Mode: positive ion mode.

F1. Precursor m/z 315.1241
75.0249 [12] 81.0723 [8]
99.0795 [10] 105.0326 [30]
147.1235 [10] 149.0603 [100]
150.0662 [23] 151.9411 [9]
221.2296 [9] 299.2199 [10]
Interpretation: [M+H]+ of C18H18O5; a weak lead is Diethylene glycol dibenzoate, O=C(OCCOCCOC(=O)c1ccccc1)c1ccccc1 or something close to it. This scan alone may not settle the call. Retention time: 7.5 min.
Ranked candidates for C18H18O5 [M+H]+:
  Diethylene glycol dibenzoate, O=C(OCCOCCOC(=O)c1ccccc1)c1ccccc1: 42%
  none of these: 58%

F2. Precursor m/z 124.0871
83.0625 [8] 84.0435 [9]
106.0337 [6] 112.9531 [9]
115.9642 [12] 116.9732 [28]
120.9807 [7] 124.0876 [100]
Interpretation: Composition C6H10N3+; not identified further. This scan alone may not settle the call. Retention time: 7.8 min.

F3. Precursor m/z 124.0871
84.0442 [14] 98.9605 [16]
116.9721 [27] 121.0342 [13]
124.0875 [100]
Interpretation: Ion formula probably C6H10N3+. Retention time: 7.5 min.

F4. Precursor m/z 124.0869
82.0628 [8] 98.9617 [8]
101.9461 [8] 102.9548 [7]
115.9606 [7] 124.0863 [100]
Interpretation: Ion C6H10N3+, likely [M+H]+ of C6H9N3; structure open. Retention time: 8.0 min.

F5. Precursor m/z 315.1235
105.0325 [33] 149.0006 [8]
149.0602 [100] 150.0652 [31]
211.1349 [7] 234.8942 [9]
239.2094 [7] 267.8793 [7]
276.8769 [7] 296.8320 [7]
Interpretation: Likely Diethylene glycol dibenzoate, O=C(OCCOCCOC(=O)c1ccccc1)c1ccccc1 (C18H18O5, [M+H]+). This scan alone may not settle the call. Retention time: 7.5 min.
Ranked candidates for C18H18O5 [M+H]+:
  Diethylene glycol dibenzoate, O=C(OCCOCCOC(=O)c1ccccc1)c1ccccc1: 87%
  none of these: 13%

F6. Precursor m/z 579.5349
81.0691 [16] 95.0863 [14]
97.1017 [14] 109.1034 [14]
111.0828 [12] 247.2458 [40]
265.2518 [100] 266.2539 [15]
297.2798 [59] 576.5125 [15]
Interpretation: Ion formula probably C37H71O4+. Retention time: 8.0 min.

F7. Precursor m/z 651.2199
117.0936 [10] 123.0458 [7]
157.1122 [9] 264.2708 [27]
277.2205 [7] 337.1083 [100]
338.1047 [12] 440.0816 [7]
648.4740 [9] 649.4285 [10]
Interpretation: Ion formula probably C36H36NaO10+. This scan alone may not settle the call. Retention time: 7.7 min.

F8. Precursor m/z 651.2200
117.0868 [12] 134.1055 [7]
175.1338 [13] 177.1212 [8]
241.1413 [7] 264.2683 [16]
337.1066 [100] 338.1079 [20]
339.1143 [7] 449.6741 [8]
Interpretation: Ion formula probably C36H36NaO10+. This scan alone may not settle the call. Retention time: 7.7 min.

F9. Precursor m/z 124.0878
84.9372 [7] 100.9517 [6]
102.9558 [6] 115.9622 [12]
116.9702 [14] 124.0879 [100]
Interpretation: Ion formula probably C6H10N3+. Retention time: 7.5 min.

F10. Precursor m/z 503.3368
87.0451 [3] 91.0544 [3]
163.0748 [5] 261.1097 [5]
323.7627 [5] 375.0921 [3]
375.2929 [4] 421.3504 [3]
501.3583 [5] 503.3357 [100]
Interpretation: Small ions: 91.0544 C7H7+, 87.0451 C4H7O2+. Often a marker: 91.0544 (benzyl or tropylium); isomers are possible. Retention time: 7.6 min.

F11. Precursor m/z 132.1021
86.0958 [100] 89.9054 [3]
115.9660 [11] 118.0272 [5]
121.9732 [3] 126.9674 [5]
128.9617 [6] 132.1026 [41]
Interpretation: Losses from the precursor: CH2O2 to 86.0958. [M+H]+ of C6H13NO2; a weak lead is Leucine, CC(C)CC(N)C(=O)O or something close to it. Retention time: 7.6 min.
Ranked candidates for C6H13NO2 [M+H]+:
  Leucine, CC(C)CC(N)C(=O)O: 51%
  Isoleucine, CCC(C)C(N)C(=O)O: 7%
  none of these: 42%

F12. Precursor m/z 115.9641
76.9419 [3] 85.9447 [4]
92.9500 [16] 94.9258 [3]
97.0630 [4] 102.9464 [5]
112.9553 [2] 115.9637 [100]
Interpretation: Likely inorganic or metal-containing ion. Retention time: 7.6 min.

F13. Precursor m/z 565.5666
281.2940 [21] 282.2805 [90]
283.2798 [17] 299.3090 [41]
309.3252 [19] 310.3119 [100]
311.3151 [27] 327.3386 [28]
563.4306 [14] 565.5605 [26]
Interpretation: Likely N-[2-(hexadecanoylamino)ethyl]octadecanamide, CCCCCCCCCCCCCCCCCC(=O)NCCNC(=O)CCCCCCCCCCCCCCC or a close isomer (C36H72N2O2, [M+H]+). Class: Fatty Acyls. This scan alone may not settle the call. Retention time: 7.9 min.
Ranked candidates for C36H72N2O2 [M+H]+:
  N-[2-(hexadecanoylamino)ethyl]octadecanamide, CCCCCCCCCCCCCCCCCC(=O)NCCNC(=O)CCCCCCCCCCCCCCC: 73%
  none of these: 27%

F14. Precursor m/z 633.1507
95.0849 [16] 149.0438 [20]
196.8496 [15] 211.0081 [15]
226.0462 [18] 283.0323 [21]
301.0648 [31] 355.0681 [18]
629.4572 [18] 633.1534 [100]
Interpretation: Ion formula probably C33H31Cl2N4O3S+. This scan alone may not settle the call. Retention time: 7.9 min.

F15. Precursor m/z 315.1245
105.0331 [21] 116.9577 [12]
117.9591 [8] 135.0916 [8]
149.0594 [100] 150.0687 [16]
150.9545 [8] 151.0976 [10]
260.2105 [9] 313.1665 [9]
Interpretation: Likely Diethylene glycol dibenzoate, O=C(OCCOCCOC(=O)c1ccccc1)c1ccccc1 (C18H18O5, [M+H]+). Retention time: 7.9 min.
Ranked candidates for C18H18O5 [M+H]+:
  Diethylene glycol dibenzoate, O=C(OCCOCCOC(=O)c1ccccc1)c1ccccc1: 72%
  none of these: 28%

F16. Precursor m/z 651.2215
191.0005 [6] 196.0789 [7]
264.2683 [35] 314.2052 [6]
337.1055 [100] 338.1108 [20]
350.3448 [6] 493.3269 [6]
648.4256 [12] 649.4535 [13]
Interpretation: Ion formula probably C36H36NaO10+. Retention time: 7.8 min.

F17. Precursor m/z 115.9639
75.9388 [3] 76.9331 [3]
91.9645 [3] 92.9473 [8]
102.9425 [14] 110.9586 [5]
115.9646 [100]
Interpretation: Likely inorganic or metal-containing ion. This scan alone may not settle the call. Retention time: 7.6 min.

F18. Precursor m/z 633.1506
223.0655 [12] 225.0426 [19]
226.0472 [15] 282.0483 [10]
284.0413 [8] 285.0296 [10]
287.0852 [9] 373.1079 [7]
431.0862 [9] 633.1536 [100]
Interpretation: Ion formula probably C33H31Cl2N4O3S+. This scan alone may not settle the call. Retention time: 7.9 min.

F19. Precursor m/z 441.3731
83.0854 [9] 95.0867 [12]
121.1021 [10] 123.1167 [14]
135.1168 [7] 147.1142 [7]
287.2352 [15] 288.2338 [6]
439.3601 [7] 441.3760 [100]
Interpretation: Composition C30H49O2+; not identified further. Retention time: 7.8 min.

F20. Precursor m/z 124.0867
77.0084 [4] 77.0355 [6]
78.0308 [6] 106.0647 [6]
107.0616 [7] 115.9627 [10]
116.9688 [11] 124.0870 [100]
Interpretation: Ion C6H10N3+, likely [M+H]+ of C6H9N3; structure open. Retention time: 7.6 min.

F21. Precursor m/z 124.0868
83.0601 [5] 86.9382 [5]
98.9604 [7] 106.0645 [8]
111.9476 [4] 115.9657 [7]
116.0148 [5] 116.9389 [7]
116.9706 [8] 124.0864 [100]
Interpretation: Composition C6H10N3+; not identified further. This scan alone may not settle the call. Retention time: 7.7 min.

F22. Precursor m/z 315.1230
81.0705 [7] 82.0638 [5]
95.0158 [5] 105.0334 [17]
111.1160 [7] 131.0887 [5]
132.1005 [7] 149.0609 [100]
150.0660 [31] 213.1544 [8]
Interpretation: [M+H]+ of C18H18O5; a weak lead is Diethylene glycol dibenzoate, O=C(OCCOCCOC(=O)c1ccccc1)c1ccccc1 or something close to it. This scan alone may not settle the call. Retention time: 7.6 min.
Ranked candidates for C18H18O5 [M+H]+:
  Diethylene glycol dibenzoate, O=C(OCCOCCOC(=O)c1ccccc1)c1ccccc1: 40%
  none of these: 60%

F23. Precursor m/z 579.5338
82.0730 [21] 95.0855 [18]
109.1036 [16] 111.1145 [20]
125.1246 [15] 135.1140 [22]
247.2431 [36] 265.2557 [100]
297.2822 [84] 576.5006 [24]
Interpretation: Ion formula probably C37H71O4+. This scan alone may not settle the call. Some main peaks are unassigned, so the spectrum may be mixed. Retention time: 8.0 min.

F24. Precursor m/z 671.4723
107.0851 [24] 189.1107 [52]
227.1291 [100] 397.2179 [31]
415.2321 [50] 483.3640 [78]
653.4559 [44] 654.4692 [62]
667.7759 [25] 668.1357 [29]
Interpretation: Composition C37H67O10+; not identified further. This scan alone may not settle the call. Retention time: 7.9 min.

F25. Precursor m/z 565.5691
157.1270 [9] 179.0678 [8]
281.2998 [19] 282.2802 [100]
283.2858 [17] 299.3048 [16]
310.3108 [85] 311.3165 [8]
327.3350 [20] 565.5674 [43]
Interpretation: [M+H]+ of C36H72N2O2; a weak lead is N-[2-(hexadecanoylamino)ethyl]octadecanamide, CCCCCCCCCCCCCCCCCC(=O)NCCNC(=O)CCCCCCCCCCCCCCC or something close to it. Retention time: 7.8 min.
Ranked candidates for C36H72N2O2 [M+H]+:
  N-[2-(hexadecanoylamino)ethyl]octadecanamide, CCCCCCCCCCCCCCCCCC(=O)NCCNC(=O)CCCCCCCCCCCCCCC: 68%
  none of these: 32%

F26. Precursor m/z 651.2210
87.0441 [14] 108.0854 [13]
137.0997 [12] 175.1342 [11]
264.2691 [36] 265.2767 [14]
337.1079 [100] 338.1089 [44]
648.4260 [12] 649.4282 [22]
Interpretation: Ion formula probably C36H36NaO10+. This scan alone may not settle the call. Retention time: 7.7 min.

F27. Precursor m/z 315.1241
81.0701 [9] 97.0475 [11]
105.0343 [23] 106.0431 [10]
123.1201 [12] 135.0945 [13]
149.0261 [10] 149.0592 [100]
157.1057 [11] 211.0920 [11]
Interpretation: Likely Diethylene glycol dibenzoate, O=C(OCCOCCOC(=O)c1ccccc1)c1ccccc1 or a close isomer (C18H18O5, [M+H]+). Retention time: 7.7 min.
Ranked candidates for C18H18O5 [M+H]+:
  Diethylene glycol dibenzoate, O=C(OCCOCCOC(=O)c1ccccc1)c1ccccc1: 43%
  none of these: 57%

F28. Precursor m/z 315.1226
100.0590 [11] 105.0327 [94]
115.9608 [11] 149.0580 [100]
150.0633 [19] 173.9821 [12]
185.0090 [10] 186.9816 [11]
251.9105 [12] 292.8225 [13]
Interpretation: Ion formula probably C18H19O5+. Some main peaks are unassigned, so the spectrum may be mixed. Retention time: 7.7 min.

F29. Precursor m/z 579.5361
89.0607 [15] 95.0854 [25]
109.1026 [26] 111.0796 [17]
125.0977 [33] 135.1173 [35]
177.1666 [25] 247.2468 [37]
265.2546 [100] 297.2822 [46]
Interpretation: Ion formula probably C37H71O4+. Some main peaks are unassigned, so the spectrum may be mixed. Retention time: 8.0 min.

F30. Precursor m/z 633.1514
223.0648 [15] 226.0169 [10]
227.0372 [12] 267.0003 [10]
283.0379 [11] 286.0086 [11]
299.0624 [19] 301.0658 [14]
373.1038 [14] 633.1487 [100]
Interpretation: Ion formula probably C33H31Cl2N4O3S+. This scan alone may not settle the call. Retention time: 7.9 min.

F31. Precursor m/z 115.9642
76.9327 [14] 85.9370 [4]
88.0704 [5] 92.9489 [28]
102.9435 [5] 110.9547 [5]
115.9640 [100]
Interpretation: Likely inorganic or metal-containing ion. Retention time: 7.6 min.

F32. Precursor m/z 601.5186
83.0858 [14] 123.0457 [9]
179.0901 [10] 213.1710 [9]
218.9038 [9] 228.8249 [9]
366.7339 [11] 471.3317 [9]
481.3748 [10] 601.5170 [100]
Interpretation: Ion formula probably C37H70NaO4+. This ion alone may not settle the call. Retention time: 7.9 min.

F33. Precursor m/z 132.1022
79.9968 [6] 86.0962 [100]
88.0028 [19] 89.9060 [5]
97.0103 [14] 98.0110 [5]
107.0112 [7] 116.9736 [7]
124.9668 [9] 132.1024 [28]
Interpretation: Losses from the precursor: CH2O2 to 86.0962. [M+H]+ of C6H13NO2; a weak lead is Leucine, CC(C)CC(N)C(=O)O or something close to it. Retention time: 7.6 min.
Ranked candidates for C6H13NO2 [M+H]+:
  Leucine, CC(C)CC(N)C(=O)O: 51%
  Isoleucine, CCC(C)C(N)C(=O)O: 7%
  none of these: 42%

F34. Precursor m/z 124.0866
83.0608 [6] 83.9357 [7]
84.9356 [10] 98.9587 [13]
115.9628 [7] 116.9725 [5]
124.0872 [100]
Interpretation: Ion formula probably C6H10N3+. This scan alone may not settle the call. Retention time: 7.8 min.

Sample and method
Species: Homo sapiens
Mass spectrometer: maXis
Clinical group: rotavirus vaccine responder
Material: stool
Recent antibiotic use: <1 week
Extract: ethanol extraction
Data set: CMI - UVA Fecal Metabolomics 10.11.2018
